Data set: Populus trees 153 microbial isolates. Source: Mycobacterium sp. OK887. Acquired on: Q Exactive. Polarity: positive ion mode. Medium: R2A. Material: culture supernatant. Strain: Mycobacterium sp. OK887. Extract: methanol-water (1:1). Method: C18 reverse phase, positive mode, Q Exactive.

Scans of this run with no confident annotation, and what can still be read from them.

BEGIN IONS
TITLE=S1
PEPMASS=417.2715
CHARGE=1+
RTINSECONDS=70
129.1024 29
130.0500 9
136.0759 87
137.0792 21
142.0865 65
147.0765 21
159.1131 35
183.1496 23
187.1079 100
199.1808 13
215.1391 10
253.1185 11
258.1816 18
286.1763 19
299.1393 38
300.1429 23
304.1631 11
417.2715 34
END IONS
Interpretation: Ranked ion formulas (unconfirmed): C19H37N4O6+ 0.11. Low-mass fragments fit 159.1131 C7H15N2O2+, 147.0765 C5H11N2O3+, 142.0865 C7H12NO2+, 136.0759 C8H10NO+, 130.0500 C5H8NO3+. Often a marker: 136.0759 (tyrosine immonium); isomers are possible.

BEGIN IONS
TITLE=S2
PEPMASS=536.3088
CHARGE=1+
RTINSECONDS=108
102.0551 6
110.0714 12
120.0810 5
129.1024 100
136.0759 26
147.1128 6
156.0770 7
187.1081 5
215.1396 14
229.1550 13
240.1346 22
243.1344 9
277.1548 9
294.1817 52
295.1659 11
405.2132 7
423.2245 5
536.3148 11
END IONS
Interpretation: C26H42N5O7+; most likely C26H41N5O7 as [M+H]+. No structure assigned. This scan alone may not settle the call. (p = 0.91).
Peak assignments: m/z 102.0551 C4H8NO2+; m/z 110.0714 C5H8N3+; m/z 136.0759 C8H10NO+; m/z 147.1128 C6H15N2O2+; m/z 156.0770 C6H10N3O2+; m/z 187.1081 C8H15N2O3+; m/z 215.1396 C10H19N2O3+; m/z 229.1550 C11H21N2O3+; m/z 240.1346 C11H18N3O3+; m/z 243.1344 C11H19N2O4+; m/z 277.1548 C15H21N2O3+; m/z 294.1817 C15H24N3O3+; m/z 295.1659 C15H23N2O4+; m/z 405.2132 C20H29N4O5+; m/z 423.2245 C20H31N4O6+; m/z 536.3148 precursor

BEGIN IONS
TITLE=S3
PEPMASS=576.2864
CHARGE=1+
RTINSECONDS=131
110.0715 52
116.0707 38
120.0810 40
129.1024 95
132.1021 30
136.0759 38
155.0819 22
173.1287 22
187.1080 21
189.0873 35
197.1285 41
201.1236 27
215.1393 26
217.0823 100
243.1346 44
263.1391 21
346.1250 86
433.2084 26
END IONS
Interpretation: Low-mass fragments fit 173.1287 C8H17N2O2+, 155.0819 C7H11N2O2+, 136.0759 C8H10NO+, 132.1021 C6H14NO2+, 116.0707 C5H10NO2+, 110.0715 C5H8N3+. Often a marker: 136.0759 (tyrosine immonium), 110.0715 (histidine immonium); isomers are possible.

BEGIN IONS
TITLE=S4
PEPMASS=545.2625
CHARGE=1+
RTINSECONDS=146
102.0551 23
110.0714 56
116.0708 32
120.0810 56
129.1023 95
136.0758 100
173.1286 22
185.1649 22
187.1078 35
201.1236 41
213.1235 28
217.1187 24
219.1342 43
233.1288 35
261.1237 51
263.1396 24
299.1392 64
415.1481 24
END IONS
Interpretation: Low-mass fragments fit 173.1286 C8H17N2O2+, 136.0758 C8H10NO+, 116.0708 C5H10NO2+, 110.0714 C5H8N3+, 102.0551 C4H8NO2+. Often a marker: 136.0758 (tyrosine immonium), 110.0714 (histidine immonium); isomers are possible.

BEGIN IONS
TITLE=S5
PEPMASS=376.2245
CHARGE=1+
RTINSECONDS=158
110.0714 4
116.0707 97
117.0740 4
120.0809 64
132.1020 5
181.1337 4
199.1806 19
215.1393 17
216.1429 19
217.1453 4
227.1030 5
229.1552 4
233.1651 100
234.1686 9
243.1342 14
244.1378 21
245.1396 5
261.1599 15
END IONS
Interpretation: C20H30N3O4+; most likely C20H29N3O4 as [M+H]+. No structure assigned. Class: Carboxylic acids and derivatives. (p = 0.95).
Peak assignments: m/z 116.0707 C5H10NO2+; m/z 132.1020 C6H14NO2+; m/z 181.1337 C10H17N2O+; m/z 199.1806 C11H23N2O+; m/z 215.1393 C10H19N2O3+; m/z 227.1030 C10H15N2O4+; m/z 233.1651 C14H21N2O+; m/z 243.1342 C11H19N2O4+; m/z 261.1599 C15H21N2O2+
Candidates for C20H29N3O4 [M+H]+, with the chance of each: 0.09 Phe-Ile-Pro, CCC(C)C(NC(=O)C(N)Cc1ccccc1)C(=O)N1CCCC1C(=O)O; 0.06 Phe-Leu-Pro, CC(C)CC(NC(=O)C(N)Cc1ccccc1)C(=O)N1CCCC1C(=O)O; 0.85 not listed

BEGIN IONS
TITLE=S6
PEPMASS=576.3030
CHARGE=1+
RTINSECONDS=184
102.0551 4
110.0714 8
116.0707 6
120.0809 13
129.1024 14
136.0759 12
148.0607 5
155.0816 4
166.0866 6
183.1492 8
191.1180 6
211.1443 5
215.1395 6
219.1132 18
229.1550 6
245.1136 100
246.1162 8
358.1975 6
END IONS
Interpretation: C28H42N5O8+; most likely C28H41N5O8 as [M+H]+. No structure assigned. (p = 0.81).
Peak assignments: m/z 110.0714 C5H8N3+; m/z 116.0707 C5H10NO2+; m/z 136.0759 C8H10NO+; m/z 148.0607 C5H10NO4+; m/z 155.0816 C7H11N2O2+; m/z 166.0866 C9H12NO2+; m/z 183.1492 C10H19N2O+; m/z 191.1180 C11H15N2O+; m/z 211.1443 C11H19N2O2+; m/z 215.1395 C10H19N2O3+; m/z 219.1132 C12H15N2O2+; m/z 229.1550 C11H21N2O3+; m/z 245.1136 C10H17N2O5+; m/z 358.1975 C16H28N3O6+
Candidates for C28H41N5O8 [M+H]+, with the chance of each: 0.11 CC(C)CC(NC(=O)C(Cc1ccccc1)NC(=O)C(C)N)C(=O)N1CCCC1C(=O)NC(CCC(=O)O)C(=O)O (in silico); 0.89 not listed

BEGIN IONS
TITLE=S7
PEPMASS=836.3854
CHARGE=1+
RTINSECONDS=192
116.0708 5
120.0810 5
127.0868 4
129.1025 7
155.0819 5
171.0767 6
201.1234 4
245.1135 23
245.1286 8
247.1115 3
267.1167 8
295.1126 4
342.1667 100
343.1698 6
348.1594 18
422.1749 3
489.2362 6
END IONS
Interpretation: Low-mass fragments fit 171.0767 C7H11N2O3+.

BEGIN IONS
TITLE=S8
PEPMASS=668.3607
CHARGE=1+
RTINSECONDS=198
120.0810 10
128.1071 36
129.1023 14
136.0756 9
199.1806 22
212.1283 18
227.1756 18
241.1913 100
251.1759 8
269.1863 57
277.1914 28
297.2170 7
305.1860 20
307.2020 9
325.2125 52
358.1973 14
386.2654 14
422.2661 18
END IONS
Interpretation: Ranked ion formulas (unconfirmed): C29H54N3O14+ 0.10. Low-mass fragments fit 136.0756 C8H10NO+, 128.1071 C7H14NO+.

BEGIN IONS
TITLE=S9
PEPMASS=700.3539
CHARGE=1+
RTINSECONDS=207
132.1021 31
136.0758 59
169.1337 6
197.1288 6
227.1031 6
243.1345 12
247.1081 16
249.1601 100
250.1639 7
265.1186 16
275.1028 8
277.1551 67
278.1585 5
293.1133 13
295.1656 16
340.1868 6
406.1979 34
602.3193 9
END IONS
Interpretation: Low-mass fragments fit 169.1337 C9H17N2O+, 136.0758 C8H10NO+, 132.1021 C6H14NO2+. Often a marker: 136.0758 (tyrosine immonium); isomers are possible.

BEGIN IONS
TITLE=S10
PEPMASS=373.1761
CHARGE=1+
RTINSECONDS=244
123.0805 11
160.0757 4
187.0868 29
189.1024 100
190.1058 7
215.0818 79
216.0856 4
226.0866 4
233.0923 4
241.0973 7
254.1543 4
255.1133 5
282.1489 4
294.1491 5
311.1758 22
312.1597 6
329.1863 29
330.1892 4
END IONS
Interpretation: C20H25N2O5+; most likely C20H24N2O5 as [M+H]+. No structure assigned. (p = 0.86).
Peak assignments: m/z 123.0805 C8H11O+; m/z 187.0868 C11H11N2O+; m/z 189.1024 C11H13N2O+; m/z 215.0818 C12H11N2O2+; m/z 226.0866 C14H12NO2+; m/z 241.0973 C14H13N2O2+; m/z 255.1133 C15H15N2O2+; m/z 282.1489 C18H20NO2+; m/z 294.1491 C19H20NO2+; m/z 311.1758 C19H23N2O2+; m/z 312.1597 C19H22NO3+; m/z 329.1863 C19H25N2O3+

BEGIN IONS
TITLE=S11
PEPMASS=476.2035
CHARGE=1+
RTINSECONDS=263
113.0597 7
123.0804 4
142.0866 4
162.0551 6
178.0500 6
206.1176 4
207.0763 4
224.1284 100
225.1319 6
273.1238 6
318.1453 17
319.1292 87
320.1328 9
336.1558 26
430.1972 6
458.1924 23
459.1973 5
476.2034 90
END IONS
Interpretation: C23H30N3O8+; most likely C23H29N3O8 as [M+H]+. No structure assigned. This scan alone may not settle the call. (p = 0.78).
Peak assignments: m/z 113.0597 C6H9O2+; m/z 123.0804 C8H11O+; m/z 162.0551 C9H8NO2+; m/z 178.0500 C9H8NO3+; m/z 207.0763 C10H11N2O3+; m/z 224.1284 C12H18NO3+; m/z 273.1238 C15H17N2O3+; m/z 318.1453 C16H20N3O4+; m/z 319.1292 C16H19N2O5+; m/z 336.1558 C16H22N3O5+; m/z 430.1972 C22H28N3O6+; m/z 458.1924 C23H28N3O7+; m/z 476.2034 precursor
Candidates for C23H29N3O8 [M+H]+, with the chance of each: 0.12 CC1OC(c2ccccc2O)=NC1C(=O)NC(CCCCNC(=O)C=CCCC(=O)O)C(=O)O (in silico); 0.88 not listed

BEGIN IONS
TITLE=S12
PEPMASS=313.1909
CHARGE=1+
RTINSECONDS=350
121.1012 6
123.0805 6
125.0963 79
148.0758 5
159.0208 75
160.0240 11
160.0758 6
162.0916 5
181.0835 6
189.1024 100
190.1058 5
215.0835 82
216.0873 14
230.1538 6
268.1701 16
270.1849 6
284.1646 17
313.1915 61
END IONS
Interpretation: Tentative composition C19H25N2O2+. (p = 0.81).
Peak assignments: m/z 121.1012 C9H13+; m/z 123.0805 C8H11O+; m/z 125.0963 C8H13O+; m/z 148.0758 C9H10NO+; m/z 160.0758 C10H10NO+; m/z 162.0916 C10H12NO+; m/z 189.1024 C11H13N2O+; m/z 230.1538 C15H20NO+; m/z 268.1701 C18H22NO+; m/z 270.1849 C18H24NO+; m/z 284.1646 C18H22NO2+; m/z 313.1915 precursor

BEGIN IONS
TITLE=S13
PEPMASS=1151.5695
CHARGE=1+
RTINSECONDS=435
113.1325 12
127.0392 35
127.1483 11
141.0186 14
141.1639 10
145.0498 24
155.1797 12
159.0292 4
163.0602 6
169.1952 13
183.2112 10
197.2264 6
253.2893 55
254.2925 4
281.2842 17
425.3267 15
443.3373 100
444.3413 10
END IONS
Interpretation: Low-mass fragments fit 169.1952 C12H25+, 155.1797 C11H23+, 145.0498 C6H9O4+, 141.1639 C10H21+, 141.0186 C6H5O4+, 127.1483 C9H19+, 127.0392 C6H7O3+, 113.1325 C8H17+.

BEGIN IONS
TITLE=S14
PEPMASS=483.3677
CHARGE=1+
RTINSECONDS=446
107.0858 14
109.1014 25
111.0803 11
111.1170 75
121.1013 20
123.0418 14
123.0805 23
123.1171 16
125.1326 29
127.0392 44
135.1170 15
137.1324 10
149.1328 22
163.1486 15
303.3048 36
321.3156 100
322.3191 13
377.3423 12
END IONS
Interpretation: Losses from the precursor: C6H10O5 to 321.3156, C6H12O6 to 303.3048. Low-mass fragments fit 163.1486 C12H19+, 149.1328 C11H17+, 137.1324 C10H17+, 135.1170 C10H15+, 127.0392 C6H7O3+, 125.1326 C9H17+, 123.1171 C9H15+, 123.0805 C8H11O+, 121.1013 C9H13+, 111.1170 C8H15+, 111.0803 C7H11O+, 109.1014 C8H13+, 107.0858 C8H11+.

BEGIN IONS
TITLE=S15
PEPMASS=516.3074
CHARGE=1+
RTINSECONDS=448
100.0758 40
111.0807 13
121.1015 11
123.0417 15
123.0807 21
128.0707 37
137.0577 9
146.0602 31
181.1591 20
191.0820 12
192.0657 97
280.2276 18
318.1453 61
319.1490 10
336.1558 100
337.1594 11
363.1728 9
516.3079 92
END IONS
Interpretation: Low-mass fragments fit 128.0707 C6H10NO2+, 123.0807 C8H11O+, 121.1015 C9H13+, 111.0807 C7H11O+, 100.0758 C5H10NO+.

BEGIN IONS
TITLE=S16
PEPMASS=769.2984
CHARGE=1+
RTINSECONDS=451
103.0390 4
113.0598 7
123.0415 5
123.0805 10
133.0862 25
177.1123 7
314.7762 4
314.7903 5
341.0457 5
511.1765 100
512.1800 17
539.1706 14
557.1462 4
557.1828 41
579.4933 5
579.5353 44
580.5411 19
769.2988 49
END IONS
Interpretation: Low-mass fragments fit 133.0862 C6H13O3+, 123.0805 C8H11O+, 113.0598 C6H9O2+. Often a marker: 133.0862 (polyethylene glycol unit); isomers are possible.

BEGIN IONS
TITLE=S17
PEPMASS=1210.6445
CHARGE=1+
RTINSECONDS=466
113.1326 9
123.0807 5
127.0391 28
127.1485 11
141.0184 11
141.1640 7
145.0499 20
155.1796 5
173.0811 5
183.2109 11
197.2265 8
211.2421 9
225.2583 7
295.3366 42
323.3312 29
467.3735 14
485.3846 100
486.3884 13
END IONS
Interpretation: Low-mass fragments fit 145.0499 C6H9O4+, 141.1640 C10H21+, 141.0184 C6H5O4+, 127.1485 C9H19+, 127.0391 C6H7O3+, 123.0807 C8H11O+, 113.1326 C8H17+.

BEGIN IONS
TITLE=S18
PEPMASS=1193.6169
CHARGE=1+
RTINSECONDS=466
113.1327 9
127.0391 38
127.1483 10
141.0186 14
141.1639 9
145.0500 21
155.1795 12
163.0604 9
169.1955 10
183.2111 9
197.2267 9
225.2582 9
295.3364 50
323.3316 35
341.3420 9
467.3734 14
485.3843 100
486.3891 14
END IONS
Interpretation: Low-mass fragments fit 169.1955 C12H25+, 163.0604 C6H11O5+, 155.1795 C11H23+, 145.0500 C6H9O4+, 141.1639 C10H21+, 141.0186 C6H5O4+, 127.1483 C9H19+, 127.0391 C6H7O3+, 113.1327 C8H17+.

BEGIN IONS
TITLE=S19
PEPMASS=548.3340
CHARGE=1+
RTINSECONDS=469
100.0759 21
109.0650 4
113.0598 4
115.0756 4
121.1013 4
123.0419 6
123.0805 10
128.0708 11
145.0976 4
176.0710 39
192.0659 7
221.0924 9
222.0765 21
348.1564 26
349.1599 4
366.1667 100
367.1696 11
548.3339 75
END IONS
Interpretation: Ranked ion formulas (unconfirmed): C29H46N3O7+ 0.21. Low-mass fragments fit 128.0708 C6H10NO2+, 123.0805 C8H11O+, 100.0759 C5H10NO+.

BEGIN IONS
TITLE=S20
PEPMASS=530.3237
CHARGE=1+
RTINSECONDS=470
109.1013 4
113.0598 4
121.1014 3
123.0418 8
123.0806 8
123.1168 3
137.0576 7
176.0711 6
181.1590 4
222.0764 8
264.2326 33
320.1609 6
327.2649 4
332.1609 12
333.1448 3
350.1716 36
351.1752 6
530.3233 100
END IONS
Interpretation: Ranked ion formulas (unconfirmed): C25H50NNaO7P+ 0.20. Low-mass fragments fit 123.1168 C9H15+, 123.0806 C8H11O+, 121.1014 C9H13+, 113.0598 C6H9O2+, 109.1013 C8H13+.

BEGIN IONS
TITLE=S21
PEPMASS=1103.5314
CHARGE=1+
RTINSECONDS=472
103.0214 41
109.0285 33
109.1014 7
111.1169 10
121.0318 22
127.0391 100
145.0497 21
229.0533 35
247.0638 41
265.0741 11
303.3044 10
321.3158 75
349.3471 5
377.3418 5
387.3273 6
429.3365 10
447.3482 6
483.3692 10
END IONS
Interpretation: Low-mass fragments fit 145.0497 C6H9O4+, 127.0391 C6H7O3+, 111.1169 C8H15+, 109.1014 C8H13+, 109.0285 C6H5O2+.

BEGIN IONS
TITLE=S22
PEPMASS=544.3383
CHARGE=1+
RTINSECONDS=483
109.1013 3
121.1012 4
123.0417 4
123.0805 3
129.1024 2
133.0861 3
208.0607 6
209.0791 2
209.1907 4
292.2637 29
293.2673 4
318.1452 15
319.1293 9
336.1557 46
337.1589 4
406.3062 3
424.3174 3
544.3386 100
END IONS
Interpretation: Tentative composition C30H46N3O6+. (p = 0.51).
Peak assignments: m/z 109.1013 C8H13+; m/z 121.1012 C9H13+; m/z 123.0805 C8H11O+; m/z 208.0607 C10H10NO4+; m/z 209.1907 C14H25O+; m/z 292.2637 C19H34NO+; m/z 318.1452 C16H20N3O4+; m/z 319.1293 C16H19N2O5+; m/z 336.1557 C16H22N3O5+; m/z 406.3062 C23H40N3O3+; m/z 424.3174 C23H42N3O4+; m/z 544.3386 precursor

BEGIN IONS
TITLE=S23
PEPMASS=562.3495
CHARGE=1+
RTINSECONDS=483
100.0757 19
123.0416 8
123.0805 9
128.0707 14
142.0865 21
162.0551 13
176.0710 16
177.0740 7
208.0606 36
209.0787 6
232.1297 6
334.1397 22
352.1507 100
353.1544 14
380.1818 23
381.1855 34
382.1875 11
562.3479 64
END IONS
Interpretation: Ranked ion formulas (unconfirmed): C30H48N3O7+ 0.21. Low-mass fragments fit 142.0865 C7H12NO2+, 128.0707 C6H10NO2+, 123.0805 C8H11O+, 100.0757 C5H10NO+.

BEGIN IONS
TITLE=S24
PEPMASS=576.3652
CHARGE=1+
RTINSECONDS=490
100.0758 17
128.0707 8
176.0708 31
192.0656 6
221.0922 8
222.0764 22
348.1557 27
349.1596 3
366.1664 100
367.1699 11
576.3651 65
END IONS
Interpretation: Ranked ion formulas (unconfirmed): C31H50N3O7+ 0.79. The first would be C31H49N3O7 as [M+H]+. Assuming C31H50N3O7+: fragment formulas: 366.1664 C17H24N3O6+, 348.1557 C17H22N3O5+, 222.0764 C11H12NO4+, 221.0922 C11H13N2O3+, 192.0656 C10H10NO3+, 176.0708 C10H10NO2+, 128.0707 C6H10NO2+, 100.0758 C5H10NO+.

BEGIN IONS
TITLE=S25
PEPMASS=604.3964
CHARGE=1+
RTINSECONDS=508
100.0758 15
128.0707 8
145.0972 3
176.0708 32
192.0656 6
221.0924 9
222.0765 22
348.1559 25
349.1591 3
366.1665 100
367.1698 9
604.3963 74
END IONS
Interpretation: C33H54N3O7+; most likely C33H53N3O7 as [M+H]+. No structure assigned. (p = 0.87).
Peak assignments: m/z 100.0758 C5H10NO+; m/z 128.0707 C6H10NO2+; m/z 176.0708 C10H10NO2+; m/z 192.0656 C10H10NO3+; m/z 221.0924 C11H13N2O3+; m/z 222.0765 C11H12NO4+; m/z 348.1559 C17H22N3O5+; m/z 366.1665 C17H24N3O6+; m/z 604.3963 precursor
Candidates for C33H53N3O7 [M+H]+, with the chance of each: 0.10 CCCCCCCCCCCCCCCC(=O)N(O)CCCCC(NC(=O)C1(C)COC(c2ccccc2O)=N1)C(=O)O (in silico); 0.90 not listed
